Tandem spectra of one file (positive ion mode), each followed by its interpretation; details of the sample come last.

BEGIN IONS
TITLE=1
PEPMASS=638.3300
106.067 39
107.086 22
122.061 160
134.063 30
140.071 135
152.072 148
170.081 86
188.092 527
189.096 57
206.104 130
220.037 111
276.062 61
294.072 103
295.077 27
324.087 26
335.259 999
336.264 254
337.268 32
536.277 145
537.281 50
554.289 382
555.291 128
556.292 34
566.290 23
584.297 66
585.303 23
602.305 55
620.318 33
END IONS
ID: [M+H]+ of C29H52NO12P; a weak lead is Hexosyl LPE 18:3, CCC=CCC=CCC=CCCCCCCCC(=O)OC(CO)COP(=O)(O)OCCNC1OC(CO)C(O)C(O)C1O or something close to it. Class: Glycerophospholipids. (p = 0.57). tR 381 s.
Assigned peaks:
- 122.061 = C7H8NO+
- 140.071 = C7H10NO2+
- 152.072 = C8H10NO2+
- 170.081 = C8H12NO3+
- 188.092 = C8H14NO4+
- 206.104 = C8H16NO5+
- 220.037 = C7H11NO5P+
- 335.259 = C21H35O3+
- 536.277 = C25H45O10P+•
- 554.289 = C28H45NO8P+ loss of CH8O4
Chance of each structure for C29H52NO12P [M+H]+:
- Hexosyl LPE 18:3, CCC=CCC=CCC=CCCCCCCCC(=O)OC(CO)COP(=O)(O)OCCNC1OC(CO)C(O)C(O)C1O, p=0.19
- CCC=CCC=CCC=CCCCCCCCC(=O)OCC(O)COP(=O)(O)OCCNCC1(O)OCC(O)C(O)C1O (in silico), p=0.07
- CCC=CCC=CCC=CCCCCCCCC(=O)OC(CO)COP(=O)(O)OCCNCC1(O)OCC(O)C(O)C1O (in silico), p=0.04
- not listed, p=0.70

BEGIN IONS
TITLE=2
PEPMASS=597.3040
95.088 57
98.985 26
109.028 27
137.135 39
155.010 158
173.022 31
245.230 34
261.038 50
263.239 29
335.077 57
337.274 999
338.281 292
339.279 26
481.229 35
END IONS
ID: A weak lead: LPI 18:2, C27H49O12P, [M+H]+. (p = 0.66). tR 394 s.
Assigned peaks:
- 261.038 = C6H14O9P+
- 335.077 = C9H20O11P+
- 337.274 = C21H37O3+

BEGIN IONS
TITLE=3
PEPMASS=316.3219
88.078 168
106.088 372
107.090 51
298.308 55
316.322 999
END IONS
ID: The ion is C19H42NO2+. This scan alone may not settle the call. (p = 0.98). tR 401 s.

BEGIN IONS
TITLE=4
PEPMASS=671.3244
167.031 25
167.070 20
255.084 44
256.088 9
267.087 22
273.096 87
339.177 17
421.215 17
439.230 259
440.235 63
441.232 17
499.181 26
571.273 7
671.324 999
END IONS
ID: No confident match or formula. tR 408 s.

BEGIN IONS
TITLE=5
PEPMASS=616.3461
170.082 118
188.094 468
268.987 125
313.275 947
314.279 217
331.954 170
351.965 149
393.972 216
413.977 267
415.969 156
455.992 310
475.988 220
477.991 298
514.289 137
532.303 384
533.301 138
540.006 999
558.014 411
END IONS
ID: Ion C27H55NO12P+, likely [M+H]+ of C27H54NO12P; structure open. Much of the strong signal is not assigned to this ion. tR 412 s.

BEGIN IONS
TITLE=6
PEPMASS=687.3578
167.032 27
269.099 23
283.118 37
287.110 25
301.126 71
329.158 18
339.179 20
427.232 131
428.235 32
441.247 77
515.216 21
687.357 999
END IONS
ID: Ion C32H56NaO14+, likely [M+Na]+ of C32H56O14; structure open. (p = 0.83). tR 440 s.
Assigned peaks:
- 167.032 = C6H8NaO4+
- 269.099 = C20H13O+
- 329.158 = C14H26NaO7+
- 339.179 = C16H28NaO6+
- 427.232 = C20H36NaO8+
- 441.247 = C21H38NaO8+
- 687.357 = C32H56NaO14+ (precursor)

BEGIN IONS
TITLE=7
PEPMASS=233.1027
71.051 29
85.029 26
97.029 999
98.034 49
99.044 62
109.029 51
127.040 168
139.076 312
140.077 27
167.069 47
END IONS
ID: Tentative composition C10H17O6+. This spectrum alone may not be enough to confirm it. (p = 0.77). tR 466 s.
Assigned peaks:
- 97.029 = C5H5O2+
- 99.044 = C5H7O2+
- 109.029 = C6H5O2+
- 127.040 = C6H7O3+
- 139.076 = C8H11O2+ loss of C2H6O4
Chance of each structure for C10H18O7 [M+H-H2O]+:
- CC(C)C(=O)OC1C(CO)OC(O)C(O)C1O, p=0.05
- CCCC(=O)OC(C(O)C=O)C(O)C(O)CO, p=0.03
- CC(C)C(=O)OCC(O)C(O)C(O)C(O)C=O, p=0.03
- CC(C)C(=O)OC1C(O)C(O)OC(CO)C1O (in silico), p=0.03
- not listed, p=0.86

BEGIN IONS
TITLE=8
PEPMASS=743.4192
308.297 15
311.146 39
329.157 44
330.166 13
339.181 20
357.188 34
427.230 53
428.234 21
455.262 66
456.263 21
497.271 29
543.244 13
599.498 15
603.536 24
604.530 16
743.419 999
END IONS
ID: Tentative composition C36H64NaO14+. tR 509 s.

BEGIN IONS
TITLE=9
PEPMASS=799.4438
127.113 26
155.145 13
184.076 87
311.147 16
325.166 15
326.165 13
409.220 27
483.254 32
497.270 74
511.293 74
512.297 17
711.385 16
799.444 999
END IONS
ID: By mass alone: 155.145 C10H19O+, 127.113 C8H15O+. tR 545 s.

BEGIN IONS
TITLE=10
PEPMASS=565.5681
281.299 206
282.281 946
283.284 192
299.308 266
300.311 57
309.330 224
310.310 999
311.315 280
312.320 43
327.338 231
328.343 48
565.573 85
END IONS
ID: Tentative composition C36H73N2O2+. This spectrum alone may not be enough to confirm it. tR 553 s.

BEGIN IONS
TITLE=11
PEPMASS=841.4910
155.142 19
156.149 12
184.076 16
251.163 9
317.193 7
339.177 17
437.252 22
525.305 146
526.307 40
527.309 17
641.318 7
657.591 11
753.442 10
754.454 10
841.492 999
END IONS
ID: Tentative composition C42H74NaO15+. (p = 0.62). tR 590 s.
Assigned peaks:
- 251.163 = C13H24NaO3+
- 317.193 = C23H25O+
- 339.177 = C25H23O+
- 525.305 = C26H46NaO9+
- 641.318 = C30H50NaO13+
- 753.442 = C38H66NaO13+ loss of C4H8O2
- 841.492 = C42H74NaO15+ (precursor)

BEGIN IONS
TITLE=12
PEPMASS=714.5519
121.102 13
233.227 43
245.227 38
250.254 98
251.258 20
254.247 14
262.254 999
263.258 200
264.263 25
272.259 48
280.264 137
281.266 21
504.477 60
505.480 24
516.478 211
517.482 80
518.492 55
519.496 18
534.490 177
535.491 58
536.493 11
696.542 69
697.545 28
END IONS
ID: A weak lead: HexCer 34:2;O3, C40H75NO9, [M+H]+. (p = 0.53). tR 594 s.
Assigned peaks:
- 233.227 = C17H29+
- 250.254 = C17H32N+
- 262.254 = C18H32N+
- 272.259 = C16H34NO2+
- 280.264 = C18H34NO+
- 516.478 = C34H62NO2+
- 534.490 = C34H64NO3+
- 696.542 = C40H74NO8+ loss of H2O

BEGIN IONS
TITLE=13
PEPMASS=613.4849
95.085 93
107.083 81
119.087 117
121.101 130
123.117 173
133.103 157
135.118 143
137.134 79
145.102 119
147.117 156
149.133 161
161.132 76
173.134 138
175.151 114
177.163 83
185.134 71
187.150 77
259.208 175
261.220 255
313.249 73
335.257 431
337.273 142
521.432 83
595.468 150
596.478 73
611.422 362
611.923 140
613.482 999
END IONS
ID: By mass alone: 173.134 C13H17+, 149.133 C11H17+, 147.117 C11H15+, 145.102 C11H13+, 137.134 C10H17+, 135.118 C10H15+, 133.103 C10H13+, 123.117 C9H15+, 119.087 C9H11+. tR 609 s.

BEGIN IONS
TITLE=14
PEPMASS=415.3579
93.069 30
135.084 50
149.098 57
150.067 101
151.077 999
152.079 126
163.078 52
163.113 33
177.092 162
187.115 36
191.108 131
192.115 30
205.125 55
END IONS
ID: Tentative composition C28H47O2+. Class: Prenol lipids. This scan alone may not settle the call. (p = 0.86). tR 617 s.
Assigned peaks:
- 151.077 = C9H11O2+
- 177.092 = C11H13O2+
- 191.108 = C12H15O2+
Chance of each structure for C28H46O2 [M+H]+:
- CC(C)=CCCC(C)CCCC(C)CCCC1(C)CCc2cc(O)c(C)c(C)c2O1, p=0.23
- CC(C)=CCCC(C)CCCC(C)CCCC1(C)CCc2c(C)c(O)cc(C)c2O1, p=0.11
- not listed, p=0.66

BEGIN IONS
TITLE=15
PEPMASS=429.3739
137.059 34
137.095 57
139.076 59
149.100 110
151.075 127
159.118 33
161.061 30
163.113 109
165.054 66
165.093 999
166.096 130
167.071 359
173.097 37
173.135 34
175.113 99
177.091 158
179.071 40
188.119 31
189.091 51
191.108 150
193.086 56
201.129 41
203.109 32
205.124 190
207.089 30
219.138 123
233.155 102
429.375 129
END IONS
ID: Tentative composition C29H49O2+. (p = 0.58). tR 640 s.
Assigned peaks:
- 139.076 = C8H11O2+
- 151.075 = C9H11O2+
- 163.113 = C11H15O+
- 165.093 = C10H13O2+
- 175.113 = C12H15O+
- 177.091 = C11H13O2+
- 191.108 = C12H15O2+
- 201.129 = C14H17O+
- 205.124 = C13H17O2+
- 219.138 = C14H19O2+
- 233.155 = C15H21O2+
- 429.375 = C29H49O2+ (precursor)
Chance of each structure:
- Cc1c(C)c2c(c(C)c1O)C=CC(C)(CCCC(C)CCCC(C)CCCC(C)C)O2 as [M+H]+, p=0.30
- Tocopherylquinone, CC1=C(C)C(=O)C(CCC(C)(O)CCCC(C)CCCC(C)CCCC(C)C)=C(C)C1=O as [M+H-H2O]+, p=0.07
- not listed, p=0.63

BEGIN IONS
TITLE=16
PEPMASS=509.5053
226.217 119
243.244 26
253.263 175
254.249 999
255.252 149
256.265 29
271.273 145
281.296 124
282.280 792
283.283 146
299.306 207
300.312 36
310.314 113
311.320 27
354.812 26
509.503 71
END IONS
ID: [M+H]+ of C32H64N2O2; a weak lead is N-[2-(tetradecanoylamino)ethyl]hexadecanamide, CCCCCCCCCCCCCCCC(=O)NCCNC(=O)CCCCCCCCCCCCC or something close to it. (p = 0.50). tR 670 s.
Assigned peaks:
- 226.217 = C14H28NO+
- 254.249 = C16H32NO+
- 281.296 = C18H37N2+
- 282.280 = C18H36NO+
- 299.306 = C18H39N2O+
- 310.314 = C20H40NO+
- 509.503 = C32H65N2O2+ (precursor)
Chance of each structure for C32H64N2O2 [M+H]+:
- N-[2-(tetradecanoylamino)ethyl]hexadecanamide, CCCCCCCCCCCCCCCC(=O)NCCNC(=O)CCCCCCCCCCCCC, p=0.50
- not listed, p=0.50

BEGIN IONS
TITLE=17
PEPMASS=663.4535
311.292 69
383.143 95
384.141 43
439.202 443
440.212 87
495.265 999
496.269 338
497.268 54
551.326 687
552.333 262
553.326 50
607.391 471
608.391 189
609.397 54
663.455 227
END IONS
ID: Tentative composition C42H64O4P+. Another ion of the same compound would help confirm this. tR 709 s.

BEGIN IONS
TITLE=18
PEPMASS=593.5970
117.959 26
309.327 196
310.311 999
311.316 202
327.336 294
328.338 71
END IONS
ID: [M+H]+ of C38H76N2O2; probably CCCCCCCCCCCCCCCCCC(=O)NCCNC(=O)CCCCCCCCCCCCCCCCC or a near isomer. Class: Fatty Acyls. (p = 0.75). tR 716 s.
Assigned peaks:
- 309.327 = C20H41N2+
- 310.311 = C20H40NO+
Chance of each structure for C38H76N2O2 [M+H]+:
- CCCCCCCCCCCCCCCCCC(=O)NCCNC(=O)CCCCCCCCCCCCCCCCC, p=0.75
- not listed, p=0.25

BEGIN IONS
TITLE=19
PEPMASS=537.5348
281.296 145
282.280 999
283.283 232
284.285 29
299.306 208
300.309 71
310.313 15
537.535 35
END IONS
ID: [M+H]+ of C34H68N2O2; a weak lead is N-[2-(hexadecanoylamino)ethyl]hexadecanamide, CCCCCCCCCCCCCCCC(=O)NCCNC(=O)CCCCCCCCCCCCCCC or something close to it. Class: Fatty Acyls. (p = 0.68). tR 718 s.
Assigned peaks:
- 281.296 = C18H37N2+
- 282.280 = C18H36NO+
- 299.306 = C18H39N2O+
- 537.535 = C34H69N2O2+ (precursor)
Chance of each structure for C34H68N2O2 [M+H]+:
- N-[2-(hexadecanoylamino)ethyl]hexadecanamide, CCCCCCCCCCCCCCCC(=O)NCCNC(=O)CCCCCCCCCCCCCCC, p=0.68
- not listed, p=0.32

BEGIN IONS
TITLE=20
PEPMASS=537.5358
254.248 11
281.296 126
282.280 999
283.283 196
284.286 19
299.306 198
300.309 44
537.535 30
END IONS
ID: [M+H]+ of C34H68N2O2; a weak lead is N-[2-(hexadecanoylamino)ethyl]hexadecanamide, CCCCCCCCCCCCCCCC(=O)NCCNC(=O)CCCCCCCCCCCCCCC or something close to it. Class: Fatty Acyls. (p = 0.68). tR 720 s.
Assigned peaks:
- 281.296 = C18H37N2+
- 282.280 = C18H36NO+
- 299.306 = C18H39N2O+
- 537.535 = C34H69N2O2+ (precursor)
Chance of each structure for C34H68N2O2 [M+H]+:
- N-[2-(hexadecanoylamino)ethyl]hexadecanamide, CCCCCCCCCCCCCCCC(=O)NCCNC(=O)CCCCCCCCCCCCCCC, p=0.68
- not listed, p=0.32

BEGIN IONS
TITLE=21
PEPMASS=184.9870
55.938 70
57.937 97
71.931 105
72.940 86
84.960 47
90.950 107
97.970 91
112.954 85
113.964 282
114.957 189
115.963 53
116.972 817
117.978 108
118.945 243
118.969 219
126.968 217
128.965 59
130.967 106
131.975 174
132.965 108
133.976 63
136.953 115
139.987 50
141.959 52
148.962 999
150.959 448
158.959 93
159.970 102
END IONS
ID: Likely inorganic or metal-containing ion. (p = 0.80). tR 796 s.

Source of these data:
Source given for the study: food metagenome
MS platform: maXis
This injection: food source: plant; method: C18 reverse phase, positive ESI, maXis Impact HD; extract: ethanol-water (19:1); material: Physalis dried
Project: GFOP - Food - Italy - Italy plate2
Accession: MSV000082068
